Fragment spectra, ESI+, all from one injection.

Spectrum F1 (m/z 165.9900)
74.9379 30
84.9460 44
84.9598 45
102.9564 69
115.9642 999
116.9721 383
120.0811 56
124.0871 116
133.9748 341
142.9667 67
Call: Reads as inorganic or metal-containing ion. Retention time: 7.7 min.

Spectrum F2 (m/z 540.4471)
89.0599 999
133.0860 610
177.1124 153
327.2017 265 C14H31O8+
Call: [M+NH4]+ of C28H58O8; a weak lead is CCCCCCCCCCCCCCOCCOCCOCCOCCOCCOCCOCCO or something close to it. Likely class: Organooxygen compounds. Retention time: 7.7 min.
Possible structures for C28H58O8 [M+NH4]+ (probability): CCCCCCCCCCCCCCOCCOCCOCCOCCOCCOCCOCCO 60%; other 40%

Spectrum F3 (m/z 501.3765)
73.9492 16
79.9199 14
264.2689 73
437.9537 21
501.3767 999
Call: Best ion formula, uncertain: C26H54NaO7+. This ion alone may not settle the call. Retention time: 7.8 min.

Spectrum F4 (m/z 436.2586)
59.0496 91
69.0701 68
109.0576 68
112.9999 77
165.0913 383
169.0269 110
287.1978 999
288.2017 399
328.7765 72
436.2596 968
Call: Small ions: 69.0701 C5H9+, 59.0496 C3H7O+. No formula scored well. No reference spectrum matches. Retention time: 7.8 min.

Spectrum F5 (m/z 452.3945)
89.0599 999
112.9279 40
133.0860 665
151.8715 40
165.0912 188 C10H13O2+
177.1118 48
239.1489 510 C10H23O6+
311.1616 51
343.7312 49
433.3651 47
Call: Likely CCCCCCCCCCCCCCOCCOCCOCCOCCOCCO or a close isomer (C24H50O6, [M+NH4]+). Likely class: Organooxygen compounds. Retention time: 7.8 min.
Possible structures for C24H50O6 [M+NH4]+ (probability): CCCCCCCCCCCCCCOCCOCCOCCOCCOCCO 73%; other 27%

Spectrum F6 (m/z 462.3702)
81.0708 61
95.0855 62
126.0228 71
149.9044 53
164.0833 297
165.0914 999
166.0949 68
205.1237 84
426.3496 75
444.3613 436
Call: Neutral losses: H2O to 444.3613. Tentative formulas, best first: C25H53NO4P+ 0.82. The first would be C25H52NO4P as [M+H]+. If C25H53NO4P+: fragment formulas: 444.3613 C25H51NO3P+, 95.0855 C7H11+, 81.0708 C6H9+. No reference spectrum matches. Retention time: 7.8 min.

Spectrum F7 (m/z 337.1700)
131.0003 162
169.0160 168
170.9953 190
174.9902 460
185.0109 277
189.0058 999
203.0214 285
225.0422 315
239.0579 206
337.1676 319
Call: Probably not a sample metabolite as such: nickel adduct ion, NiC15H35O2S+. Retention time: 7.9 min.

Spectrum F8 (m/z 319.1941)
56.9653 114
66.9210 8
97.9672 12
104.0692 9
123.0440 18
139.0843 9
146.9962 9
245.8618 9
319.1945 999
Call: Probably not a sample metabolite as such: calcium adduct ion, CaC18H31O2+. A better scan would help confirm this. Retention time: 7.9 min.

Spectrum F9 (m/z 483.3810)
59.0497 20 C3H7O+
321.2789 69 C21H37O2+
453.3693 24 C29H50NaO2+ loss of CH2O
483.3838 999 C30H52NaO3+ precursor
Call: Best ion formula, uncertain: C30H52NaO3+. A better scan would help confirm this. Retention time: 7.9 min.
Possible structures for C30H52O3 [M+Na]+ (probability): Protopanaxadiol, CC(C)=CCCC(C)(O)C1CCC2(C)C1C(O)CC1C3(C)CCC(O)C(C)(C)C3CCC12C 21%; other 79%

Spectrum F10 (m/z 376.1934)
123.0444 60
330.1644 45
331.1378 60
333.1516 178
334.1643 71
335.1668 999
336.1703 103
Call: Small ions: 123.0444 C7H7O2+. Tentative formulas, best first: C21H30NO3S+ 0.33. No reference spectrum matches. Retention time: 7.9 min.

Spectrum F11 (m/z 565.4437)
59.0495 76 C3H7O+
104.1068 73
111.0186 57
116.8751 52
293.2088 217 C16H30NaO3+
295.2238 96 C16H32NaO3+
442.2461 75
565.4449 999 C32H62NaO6+ precursor
Call: Best ion formula, uncertain: C32H62NaO6+. A better scan would help confirm this. Retention time: 7.9 min.
Possible structures for C32H62O6 [M+Na]+ (probability): ditetradecyl (2R,3R)-2,3-dihydroxybutanedioate, CCCCCCCCCCCCCCOC(=O)C(O)C(O)C(=O)OCCCCCCCCCCCCCC 27%; other 73%

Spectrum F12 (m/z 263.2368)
67.0546 305 C5H7+
81.0701 635 C6H9+
93.0700 205 C7H9+
95.0856 717 C7H11+
109.1014 437 C8H13+
121.1012 218 C9H13+
123.1170 219 C9H15+
133.1011 202 C10H13+
245.2265 500 C18H29+ loss of H2O
263.2372 999 C18H31O+ precursor
Call: Composition C18H31O+; not identified further. Likely class: Fatty Acyls. Retention time: 7.9 min.

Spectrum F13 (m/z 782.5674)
57.0704 52 C4H9+
59.0497 126 C3H7O+
69.0702 40
71.0860 39
81.0701 95 C6H9+
86.0966 387 C5H12N+
95.0854 40 C7H11+
146.9820 999 C2H5NaO4P+
184.0733 231
599.5020 118
Call: C42H82NNaO8P+; most likely C42H82NO8P as [M+Na]+. No structure assigned. Likely class: Glycerophospholipids. Retention time: 8.0 min.

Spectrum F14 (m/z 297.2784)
57.0704 630 C4H9+
69.0703 945 C5H9+
81.0701 668 C6H9+
83.0857 855 C6H11+
95.0856 801 C7H11+
97.1013 820 C7H13+
121.1014 685 C9H13+
135.1170 775 C10H15+
247.2421 999 C18H31+ loss of CH6O2
265.2527 603 C18H33O+ loss of CH4O
Call: Tentatively the lipid FA 18:1 methyl ester (C19H36O2, [M+H]+). Retention time: 8.0 min.

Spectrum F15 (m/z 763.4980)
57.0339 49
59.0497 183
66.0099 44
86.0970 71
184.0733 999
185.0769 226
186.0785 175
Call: Small ions: 86.0970 C5H12N+, 59.0497 C3H7O+. No formula scored well. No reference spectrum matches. Retention time: 8.0 min.

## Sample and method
Organism: Mus musculus
Acquired on: Q Exactive
Preparation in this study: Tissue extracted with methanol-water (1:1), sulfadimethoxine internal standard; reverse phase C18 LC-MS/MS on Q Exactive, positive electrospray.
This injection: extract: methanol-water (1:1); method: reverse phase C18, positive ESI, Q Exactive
Study: ABX 3D Mouse Plates 1-16
Keywords: 3DMouse
